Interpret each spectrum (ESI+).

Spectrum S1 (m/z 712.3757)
strong (>30%): 193.049 [C10H9O4+] 712.375 [C32H58NO16+ precursor] 237.075 [C12H13O5+]
medium (5-30%): 149.025 695.351 133.086 325.125 [C16H21O7+] 281.098 177.112 89.059 [C4H9O2+]
-> Likely formula C32H54O16 ([M+NH4]+, ion C32H58NO16+). Estimated probability 0.73. RT = 232 s

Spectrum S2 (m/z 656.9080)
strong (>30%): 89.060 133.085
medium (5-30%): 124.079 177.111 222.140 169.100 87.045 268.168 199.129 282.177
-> Low-mass fragments fit 169.100 C13H13+, 133.085 C6H13O3+, 89.060 C4H9O2+. RT = 232 s

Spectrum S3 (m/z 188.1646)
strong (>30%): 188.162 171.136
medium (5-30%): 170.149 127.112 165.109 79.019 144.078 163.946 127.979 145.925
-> Best ion formula, uncertain: C10H22NO2+. RT = 233 s

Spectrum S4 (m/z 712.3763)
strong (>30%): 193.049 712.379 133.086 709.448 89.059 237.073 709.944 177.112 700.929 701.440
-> Low-mass fragments fit 133.086 C6H13O3+, 89.059 C4H9O2+. RT = 233 s

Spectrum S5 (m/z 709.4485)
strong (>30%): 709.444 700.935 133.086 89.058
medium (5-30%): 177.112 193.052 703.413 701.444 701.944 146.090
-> Best ion formula, uncertain: C34H65N2O13+. Another ion of the same compound would help confirm this. RT = 234 s

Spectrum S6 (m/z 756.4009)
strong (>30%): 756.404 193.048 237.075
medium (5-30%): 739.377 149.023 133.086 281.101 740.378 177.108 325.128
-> Low-mass fragments fit 133.086 C6H13O3+. RT = 235 s

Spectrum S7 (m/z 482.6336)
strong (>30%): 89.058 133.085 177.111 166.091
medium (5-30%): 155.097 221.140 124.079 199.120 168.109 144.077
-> Low-mass fragments fit 133.085 C6H13O3+. RT = 235 s

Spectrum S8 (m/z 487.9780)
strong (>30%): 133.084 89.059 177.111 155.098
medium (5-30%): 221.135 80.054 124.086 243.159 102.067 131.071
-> Low-mass fragments fit 124.086 C6H10N3+, 89.059 C4H9O2+. RT = 236 s

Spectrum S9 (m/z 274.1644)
strong (>30%): 148.059 [C5H10NO4+] 130.049 [C5H8NO3+] 274.162 [C13H24NO5+ precursor]
medium (5-30%): 127.111 [C8H15O+] 84.043 149.062 228.149
weak (<5%): 230.114 105.035 246.127
-> Likely formula C13H23NO5 ([M+H]+, ion C13H24NO5+). This scan alone may not settle the call. Estimated probability 0.87. RT = 237 s.
Ranked candidates for C13H23NO5 [M+H]+: 0.20 Glu-C8:0, CCCCCCCC(=O)NC(CCC(=O)O)C(=O)O; 0.11 2-(4-methylheptanoylamino)pentanedioic acid, CCCC(C)CCC(=O)NC(CCC(=O)O)C(=O)O; 0.10 2-methyl-3-(octanoylamino)butanedioic acid, CCCCCCCC(=O)NC(C(=O)O)C(C)C(=O)O; 0.59 not listed

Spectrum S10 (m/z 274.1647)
strong (>30%): 148.060 [C5H10NO4+] 130.049 [C5H8NO3+]
medium (5-30%): 274.162 [C13H24NO5+ precursor] 84.042 149.062 128.112 102.056 254.241 145.106 127.108
-> Likely formula C13H23NO5 ([M+H]+, ion C13H24NO5+). Class: Carboxylic acids and derivatives. This scan alone may not settle the call. Estimated probability 0.87. RT = 239 s.
Ranked candidates for C13H23NO5 [M+H]+: 0.20 Glu-C8:0, CCCCCCCC(=O)NC(CCC(=O)O)C(=O)O; 0.11 2-(4-methylheptanoylamino)pentanedioic acid, CCCC(C)CCC(=O)NC(CCC(=O)O)C(=O)O; 0.10 2-methyl-3-(octanoylamino)butanedioic acid, CCCCCCCC(=O)NC(C(=O)O)C(C)C(=O)O; 0.59 not listed

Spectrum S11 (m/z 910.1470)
strong (>30%): 344.181 583.326 274.089
medium (5-30%): 342.181 345.187 292.103 126.054 [C6H8NO2+] 204.085 167.035 121.027
-> Best ion formula, uncertain: C27H43N7O20P3S+. Estimated probability 0.56. RT = 239 s.
Ranked candidates for C27H42N7O20P3S [M+H]+: 0.34 3-oxoadipyl-CoA, CC(C)(COP(=O)(O)OP(=O)(O)OCC1OC(n2cnc3c(N)ncnc32)C(O)C1OP(=O)(O)O)C(O)C(=O)NCCC(=O)NCCSC(=O)CC(=O)CCC(=O)O; 0.66 not listed

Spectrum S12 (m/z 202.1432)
strong (>30%): 76.038 [C2H6NO2+] 127.112 [C8H15O+] 202.143 [C10H20NO3+ precursor]
medium (5-30%): 184.134 134.060 178.953 109.101 [C8H13+] 158.051 118.043 178.975
-> Tentatively Capryloylglycine, CCCCCCCC(=O)NCC(=O)O (C10H19NO3, [M+H]+). This spectrum alone may not be enough to confirm it. Estimated probability 0.59. RT = 241 s.
Ranked candidates for C10H19NO3 [M+H]+: 0.59 Capryloylglycine, CCCCCCCC(=O)NCC(=O)O; 0.41 not listed

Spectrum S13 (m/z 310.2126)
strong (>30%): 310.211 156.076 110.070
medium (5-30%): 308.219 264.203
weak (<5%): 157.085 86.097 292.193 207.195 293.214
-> Low-mass fragments fit 157.085 C8H13O3+, 156.076 C6H10N3O2+, 110.070 C5H8N3+, 86.097 C5H12N+. Formula candidates: C16H28N3O3+ (43% of fragment height). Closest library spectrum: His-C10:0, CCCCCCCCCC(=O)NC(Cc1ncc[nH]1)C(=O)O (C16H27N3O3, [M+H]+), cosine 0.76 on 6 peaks; too weak to name it. RT = 244 s

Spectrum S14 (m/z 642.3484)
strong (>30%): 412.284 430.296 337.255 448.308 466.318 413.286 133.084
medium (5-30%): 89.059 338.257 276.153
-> Best ion formula, uncertain: C32H52NO12+. This scan alone may not settle the call. RT = 247 s

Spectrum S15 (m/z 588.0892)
strong (>30%): 588.088 [C23H21F3N3O10S+ precursor] 412.057
medium (5-30%): 133.084 [C6H13O3+] 574.120 586.275 177.107 253.114 392.050 398.080 332.069
-> Likely celecoxib glucuronide, NS(=O)(=O)c1ccc(-n2nc(C(F)(F)F)cc2-c2ccc(C(=O)OC3OC(C(=O)O)C(O)C(O)C3O)cc2)cc1 or a close isomer (C23H20F3N3O10S, [M+H]+). Estimated probability 0.73. RT = 247 s.
Ranked candidates for C23H20F3N3O10S [M+H]+: 0.73 celecoxib glucuronide, NS(=O)(=O)c1ccc(-n2nc(C(F)(F)F)cc2-c2ccc(C(=O)OC3OC(C(=O)O)C(O)C(O)C3O)cc2)cc1; 0.27 not listed

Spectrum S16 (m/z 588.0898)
strong (>30%): 588.088 [C23H21F3N3O10S+ precursor] 412.058
medium (5-30%): 392.050 413.064 332.083 268.088 585.318 187.045 [C8H10FNOS+•] 333.078 586.065
-> Likely celecoxib glucuronide, NS(=O)(=O)c1ccc(-n2nc(C(F)(F)F)cc2-c2ccc(C(=O)OC3OC(C(=O)O)C(O)C(O)C3O)cc2)cc1 or a close isomer (C23H20F3N3O10S, [M+H]+). Estimated probability 0.73. RT = 248 s.
Ranked candidates for C23H20F3N3O10S [M+H]+: 0.73 celecoxib glucuronide, NS(=O)(=O)c1ccc(-n2nc(C(F)(F)F)cc2-c2ccc(C(=O)OC3OC(C(=O)O)C(O)C(O)C3O)cc2)cc1; 0.27 not listed

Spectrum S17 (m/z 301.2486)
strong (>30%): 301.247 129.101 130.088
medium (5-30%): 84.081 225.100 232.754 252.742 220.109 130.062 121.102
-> Best ion formula, uncertain: C16H33N2O3+. RT = 249 s

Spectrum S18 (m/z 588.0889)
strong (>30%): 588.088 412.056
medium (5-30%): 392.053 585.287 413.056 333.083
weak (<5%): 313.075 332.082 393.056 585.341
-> Likely celecoxib glucuronide, NS(=O)(=O)c1ccc(-n2nc(C(F)(F)F)cc2-c2ccc(C(=O)OC3OC(C(=O)O)C(O)C(O)C3O)cc2)cc1 or a close isomer (C23H20F3N3O10S, [M+H]+). Estimated probability 0.70. RT = 250 s.
Ranked candidates for C23H20F3N3O10S [M+H]+: 0.70 celecoxib glucuronide, NS(=O)(=O)c1ccc(-n2nc(C(F)(F)F)cc2-c2ccc(C(=O)OC3OC(C(=O)O)C(O)C(O)C3O)cc2)cc1; 0.30 not listed

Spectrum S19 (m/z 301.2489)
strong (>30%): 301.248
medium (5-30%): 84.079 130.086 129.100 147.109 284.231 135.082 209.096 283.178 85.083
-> Best ion formula, uncertain: C16H33N2O3+. RT = 251 s

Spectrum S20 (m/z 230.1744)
strong (>30%): 86.059 [C4H8NO+] 230.175 [C12H24NO3+ precursor]
medium (5-30%): 104.070 [C4H10NO2+] 127.110 [C8H15O+] 87.060
weak (<5%): 87.046 105.074 171.135
-> Likely formula C12H23NO3 ([M+H]+, ion C12H24NO3+). Class: Carboxylic acids and derivatives. This scan alone may not settle the call. Estimated probability 0.89. RT = 251 s

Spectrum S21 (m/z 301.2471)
strong (>30%): 301.248 [C16H33N2O3+ precursor] 130.085 [C6H12NO2+] 129.102 [C6H13N2O+] 84.079 [C5H10N+] 147.113 [C6H15N2O2+]
medium (5-30%): 299.184 85.028 [C4H5O2+] 283.260 284.170 95.084
-> Tentatively Lys-C10:0, CCCCCCCCCC(=O)NC(CCCCN)C(=O)O or a related isomer (C16H32N2O3, [M+H]+). This scan alone may not settle the call. Estimated probability 0.68. RT = 252 s.
Ranked candidates for C16H32N2O3 [M+H]+: 0.18 Lys-C10:0, CCCCCCCCCC(=O)NC(CCCCN)C(=O)O; 0.06 C10:0 N-Acyl Lysine, CCCCCCCCCC(=O)NCCCCC(N)C(=O)O; 0.76 not listed

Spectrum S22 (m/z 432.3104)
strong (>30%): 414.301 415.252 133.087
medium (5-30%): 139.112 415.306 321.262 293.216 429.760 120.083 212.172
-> Best ion formula, uncertain: C26H42NO4+. RT = 252 s

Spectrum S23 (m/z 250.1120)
strong (>30%): 250.112 [C11H16N5S+ precursor] 182.049 [C6H8N5S+]
medium (5-30%): 134.047 101.094 177.099 [C8H11N5+•] 137.061 183.054 170.046
weak (<5%): 153.020 194.051
-> Likely formula C11H15N5S ([M+H]+, ion C11H16N5S+). This scan alone may not settle the call. Estimated probability 0.71. RT = 252 s.
Ranked candidates for C11H15N5S [M+H]+: 0.17 N-(3-methylbut-2-enyl)-2-methylsulfanyl-7H-purin-6-amine, CSc1nc(NCC=C(C)C)c2[nH]cnc2n1; 0.83 not listed

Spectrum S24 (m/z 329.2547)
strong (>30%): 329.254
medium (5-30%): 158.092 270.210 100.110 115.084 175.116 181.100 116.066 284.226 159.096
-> Best ion formula, uncertain: C16H33N4O3+. RT = 255 s

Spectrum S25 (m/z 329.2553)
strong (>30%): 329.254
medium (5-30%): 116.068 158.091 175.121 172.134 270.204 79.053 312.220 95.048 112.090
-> Best ion formula, uncertain: C16H33N4O3+. This scan alone may not settle the call. RT = 256 s

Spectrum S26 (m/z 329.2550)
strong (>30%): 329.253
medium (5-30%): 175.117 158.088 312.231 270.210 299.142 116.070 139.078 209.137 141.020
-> Best ion formula, uncertain: C16H33N4O3+. RT = 257 s

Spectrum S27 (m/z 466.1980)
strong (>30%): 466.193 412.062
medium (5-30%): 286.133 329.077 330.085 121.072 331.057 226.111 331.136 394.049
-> Mass differences fit C6H12O6 to 286.133. RT = 258 s

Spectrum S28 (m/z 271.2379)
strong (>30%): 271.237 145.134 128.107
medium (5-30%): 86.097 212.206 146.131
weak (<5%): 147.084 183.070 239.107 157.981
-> Best ion formula, uncertain: C15H31N2O2+. This scan alone may not settle the call. RT = 259 s

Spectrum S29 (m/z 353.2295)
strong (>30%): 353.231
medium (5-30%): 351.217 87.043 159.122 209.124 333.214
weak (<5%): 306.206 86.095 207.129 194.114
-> Not annotated. RT = 260 s

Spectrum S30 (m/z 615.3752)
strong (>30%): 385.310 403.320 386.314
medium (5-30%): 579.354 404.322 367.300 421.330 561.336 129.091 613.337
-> Best ion formula, uncertain: C32H55O11+. This scan alone may not settle the call. RT = 261 s

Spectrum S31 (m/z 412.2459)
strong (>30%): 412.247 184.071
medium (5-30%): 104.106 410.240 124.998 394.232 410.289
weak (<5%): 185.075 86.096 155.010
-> Low-mass fragments fit 104.106 C5H14NO+, 86.096 C5H12N+. RT = 261 s

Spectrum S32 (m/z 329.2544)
strong (>30%): 329.255 [C16H33N4O3+ precursor]
medium (5-30%): 158.092 [C6H12N3O2+] 270.206 [C15H28NO3+] 312.227 [C16H30N3O3+]
weak (<5%): 172.131 175.115 114.100 116.070 [C5H10NO2+] 84.080 [C5H10N+] 293.167
-> Likely formula C16H32N4O3 ([M+H]+, ion C16H33N4O3+). Class: Carboxylic acids and derivatives. Estimated probability 0.82. RT = 262 s.
Ranked candidates for C16H32N4O3 [M+H]+: 0.12 C10:0 N-Acyl Arginine, CCCCCCCCCC(=O)NC(CCCNC(=N)N)C(=O)O (in silico); 0.88 not listed

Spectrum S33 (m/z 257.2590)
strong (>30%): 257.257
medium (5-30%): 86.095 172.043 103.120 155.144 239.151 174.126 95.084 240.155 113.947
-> Ion formula C15H33N2O+; adduct and structure open. This scan alone may not settle the call. RT = 262 s

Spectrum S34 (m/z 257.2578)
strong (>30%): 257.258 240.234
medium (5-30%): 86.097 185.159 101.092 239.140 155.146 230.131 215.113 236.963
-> Best ion formula, uncertain: C15H33N2O+. RT = 263 s

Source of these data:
Source: Homo sapiens
Instrument: maXis
Preparation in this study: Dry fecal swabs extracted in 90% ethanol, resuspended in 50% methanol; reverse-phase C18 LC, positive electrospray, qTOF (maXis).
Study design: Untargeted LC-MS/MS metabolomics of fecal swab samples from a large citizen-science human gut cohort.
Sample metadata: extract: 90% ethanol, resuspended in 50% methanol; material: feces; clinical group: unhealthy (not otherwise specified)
Data set: AmericanGut3K dataset
